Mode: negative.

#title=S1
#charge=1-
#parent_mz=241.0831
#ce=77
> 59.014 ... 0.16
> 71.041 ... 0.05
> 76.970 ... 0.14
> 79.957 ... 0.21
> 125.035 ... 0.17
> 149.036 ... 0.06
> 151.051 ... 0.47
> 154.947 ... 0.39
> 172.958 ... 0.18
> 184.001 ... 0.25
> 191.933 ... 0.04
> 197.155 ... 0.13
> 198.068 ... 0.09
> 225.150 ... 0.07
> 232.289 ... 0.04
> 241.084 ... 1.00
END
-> Ion formula C10H13N2O5-; adduct and structure open. Observed at 126 s.

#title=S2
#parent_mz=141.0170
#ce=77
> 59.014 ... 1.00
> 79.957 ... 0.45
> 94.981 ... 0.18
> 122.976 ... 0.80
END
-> Reads as inorganic or metal-containing ion. (p = 0.80). Observed at 126 s.

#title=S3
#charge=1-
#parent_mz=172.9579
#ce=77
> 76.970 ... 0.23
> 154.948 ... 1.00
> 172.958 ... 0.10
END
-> Reads as inorganic or metal-containing ion. (p = 0.80). Observed at 127 s.

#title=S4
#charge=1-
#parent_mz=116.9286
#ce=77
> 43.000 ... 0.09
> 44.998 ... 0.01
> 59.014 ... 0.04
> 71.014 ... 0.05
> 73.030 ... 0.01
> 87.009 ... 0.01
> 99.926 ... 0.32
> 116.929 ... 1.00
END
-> Formula: undetermined. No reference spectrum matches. Observed at 127 s.

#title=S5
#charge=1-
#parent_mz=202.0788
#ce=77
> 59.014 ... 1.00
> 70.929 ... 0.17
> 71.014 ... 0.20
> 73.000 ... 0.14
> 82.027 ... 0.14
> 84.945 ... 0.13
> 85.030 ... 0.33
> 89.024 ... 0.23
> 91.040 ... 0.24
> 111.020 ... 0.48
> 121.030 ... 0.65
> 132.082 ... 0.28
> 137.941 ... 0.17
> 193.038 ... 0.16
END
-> Formula: undetermined. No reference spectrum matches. Observed at 128 s.

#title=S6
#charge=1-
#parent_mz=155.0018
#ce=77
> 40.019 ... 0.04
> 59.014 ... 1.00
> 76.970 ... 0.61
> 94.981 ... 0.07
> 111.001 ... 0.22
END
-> [M+CH3COO]- of CH4O3S; best candidate, uncertain: Methanesulfonic acid, CS(=O)(=O)O. This ion alone may not settle the call. (p = 0.57). Observed at 128 s.
Peak formulas, by exact mass: 94.981 = CH3O3S- (C2H4O2 lost); 76.970 = CHO2S- (C2H6O3 lost); 59.014 = C2H3O2- (CH4O3S lost)

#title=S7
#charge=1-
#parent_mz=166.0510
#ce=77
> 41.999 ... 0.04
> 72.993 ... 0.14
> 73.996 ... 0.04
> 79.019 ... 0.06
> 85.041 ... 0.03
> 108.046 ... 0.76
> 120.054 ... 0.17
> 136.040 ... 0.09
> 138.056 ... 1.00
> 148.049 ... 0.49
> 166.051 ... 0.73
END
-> Mass differences fit CO to 138.056. Fragments with one fitting formula: 138.056 C7H8NO2-, 108.046 C6H6NO-, 79.019 C5H3O-, 72.993 C2HO3-. Formula: undetermined. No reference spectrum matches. Observed at 128 s.

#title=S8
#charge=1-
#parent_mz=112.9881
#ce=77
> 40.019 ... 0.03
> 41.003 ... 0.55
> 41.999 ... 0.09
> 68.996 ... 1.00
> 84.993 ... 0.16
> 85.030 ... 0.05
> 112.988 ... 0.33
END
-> Ion C4HO4-, likely [M-H]- of C4H2O4; structure open. Observed at 129 s.

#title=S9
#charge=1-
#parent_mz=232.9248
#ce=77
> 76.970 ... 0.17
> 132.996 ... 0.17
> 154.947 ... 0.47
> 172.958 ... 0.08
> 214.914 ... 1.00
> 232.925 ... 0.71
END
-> Reads as inorganic or metal-containing ion. (p = 0.80). Observed at 129 s.

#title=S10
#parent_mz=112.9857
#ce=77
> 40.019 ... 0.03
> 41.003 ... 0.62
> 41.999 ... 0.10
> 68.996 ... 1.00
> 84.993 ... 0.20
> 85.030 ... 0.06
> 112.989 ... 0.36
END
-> Mass differences fit CO2 to 68.996. Fragments with one fitting formula: 41.003 C2HO-. Formula: undetermined. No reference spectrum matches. Observed at 130 s.

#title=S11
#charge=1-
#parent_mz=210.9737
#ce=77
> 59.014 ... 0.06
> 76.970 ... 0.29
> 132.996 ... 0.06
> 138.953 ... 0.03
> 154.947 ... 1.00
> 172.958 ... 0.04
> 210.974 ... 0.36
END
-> Reads as inorganic or metal-containing ion. (p = 0.80). Observed at 130 s.

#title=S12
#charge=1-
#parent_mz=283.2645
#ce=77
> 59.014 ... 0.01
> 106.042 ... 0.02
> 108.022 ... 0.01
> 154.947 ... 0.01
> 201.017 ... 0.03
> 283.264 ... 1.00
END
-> Ion formula C18H35O2-; adduct and structure open. Observed at 131 s.

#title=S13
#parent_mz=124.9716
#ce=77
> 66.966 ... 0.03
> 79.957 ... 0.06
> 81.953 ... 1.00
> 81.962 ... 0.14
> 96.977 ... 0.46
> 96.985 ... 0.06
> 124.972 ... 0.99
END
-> Reads as inorganic or metal-containing ion. (p = 0.80). Observed at 131 s.

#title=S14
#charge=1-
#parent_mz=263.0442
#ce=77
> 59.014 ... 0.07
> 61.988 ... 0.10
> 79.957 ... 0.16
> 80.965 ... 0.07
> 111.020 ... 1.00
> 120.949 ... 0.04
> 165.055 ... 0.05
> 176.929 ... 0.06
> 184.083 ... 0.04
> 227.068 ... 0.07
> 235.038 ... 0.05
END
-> [M+Cl]- of C9H12N2O5; best candidate, uncertain: deoxyuridine, O=c1ccn(C2CC(O)C(CO)O2)c(=O)[nH]1. (p = 0.65). Observed at 132 s.
Peak formulas, by exact mass: 227.068 = C9H11N2O5- (HCl lost); 165.055 = C9H9O3- (H3ClN2O2 lost); 111.020 = C4H3N2O2- (C5H9ClO3 lost); 59.014 = C2H3O2-
Ranked candidates for C9H12N2O5 [M+Cl]-: deoxyuridine, O=c1ccn(C2CC(O)C(CO)O2)c(=O)[nH]1, p=0.65; O=c1c[n+]([O-])ccn1C1CC(O)C(CO)O1, p=0.06; 2-(hydroxymethyl)-5-(3-nitropyrrol-1-yl)oxolan-3-ol, O=[N+]([O-])c1ccn(C2CC(O)C(CO)O2)c1, p=0.04; CC1OC(n2ccc(=O)[nH]c2=O)C(O)C1O, p=0.04; O=c1ccn(C2OC(CO)C2CO)c(=O)[nH]1, p=0.04; something else, p=0.17

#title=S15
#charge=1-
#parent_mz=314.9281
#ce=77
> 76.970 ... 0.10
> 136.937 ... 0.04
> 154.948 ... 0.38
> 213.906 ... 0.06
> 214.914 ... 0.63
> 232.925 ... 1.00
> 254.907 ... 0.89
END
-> Reads as inorganic or metal-containing ion. (p = 0.80). Observed at 132 s.

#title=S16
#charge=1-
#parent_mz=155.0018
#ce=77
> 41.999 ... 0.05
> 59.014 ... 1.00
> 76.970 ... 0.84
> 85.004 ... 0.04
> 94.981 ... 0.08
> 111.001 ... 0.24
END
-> Ion formula probably C3H7O5S-. This spectrum alone may not be enough to confirm it. (p = 0.84). Observed at 132 s.
Peak formulas, by exact mass: 94.981 = CH3O3S- (C2H4O2 lost); 76.970 = CHO2S- (C2H6O3 lost); 59.014 = C2H3O2- (CH4O3S lost)
Ranked candidates for C3H8O5S [M-H]-: LLQ, O=S(=O)(O)CC(O)CO, p=0.45; 2,2-dihydroxypropane-1-sulfonic acid, CC(O)(O)CS(=O)(=O)O, p=0.03; something else, p=0.52

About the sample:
Organism: Mus musculus
Mass spectrometer: Thermo orbitrap exploris 240
Sample: time: 24 h; treatment: 13C-labelled BCAA (Leu, Ile, Val) tracer; genotype: control (empty vector); material: differentiated brown adipocytes; chromatography: HILIC; ACQUITY UPLC BEH Amide (100 × 2.1mm, 1.7um); Cell
Project: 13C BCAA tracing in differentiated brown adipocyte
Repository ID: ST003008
